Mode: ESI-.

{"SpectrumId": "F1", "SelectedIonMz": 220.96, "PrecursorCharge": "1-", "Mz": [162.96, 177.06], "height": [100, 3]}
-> Composition C8H5Cl2O3-; not identified further. What was isolated is the M+2 isotope of that ion. Observed at 9.6 min. Energy setting: 35.

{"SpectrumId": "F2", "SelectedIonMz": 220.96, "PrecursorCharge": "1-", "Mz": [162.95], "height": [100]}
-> Composition C8H5Cl2O3-; not identified further. What was isolated is the M+2 isotope of that ion. Observed at 9.6 min. Energy setting: 35.

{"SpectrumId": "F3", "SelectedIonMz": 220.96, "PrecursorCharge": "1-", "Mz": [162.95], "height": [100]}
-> Reads as inorganic or metal-containing ion. (p = 0.65). Observed at 9.7 min. Energy setting: 35.

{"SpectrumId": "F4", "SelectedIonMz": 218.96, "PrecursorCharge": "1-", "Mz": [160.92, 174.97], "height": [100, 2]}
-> Composition C8H5Cl2O3-; not identified further. A better scan would help confirm this. Observed at 9.6 min. Energy setting: 35.

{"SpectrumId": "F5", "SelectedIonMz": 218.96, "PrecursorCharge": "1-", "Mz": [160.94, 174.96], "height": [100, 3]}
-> Ion formula probably C8H5Cl2O3-. Observed at 9.6 min. Energy setting: 35.

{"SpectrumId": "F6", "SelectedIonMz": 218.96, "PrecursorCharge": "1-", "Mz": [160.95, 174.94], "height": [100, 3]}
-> Ion formula probably C8H5Cl2O3-. A better scan would help confirm this. Observed at 9.7 min. Energy setting: 35.

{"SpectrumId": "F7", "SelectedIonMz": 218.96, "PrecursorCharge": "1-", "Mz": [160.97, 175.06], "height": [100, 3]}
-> Composition C8H5Cl2O3-; not identified further. A better scan would help confirm this. Observed at 9.6 min. Energy setting: 35.

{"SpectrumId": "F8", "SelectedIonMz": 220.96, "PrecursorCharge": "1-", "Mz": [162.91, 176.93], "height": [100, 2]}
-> Reads as inorganic or metal-containing ion. A better scan would help confirm this. (p = 0.78). Observed at 9.6 min. Energy setting: 35.

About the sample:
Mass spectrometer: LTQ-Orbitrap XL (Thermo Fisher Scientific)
Run details: a blank or control run
Project: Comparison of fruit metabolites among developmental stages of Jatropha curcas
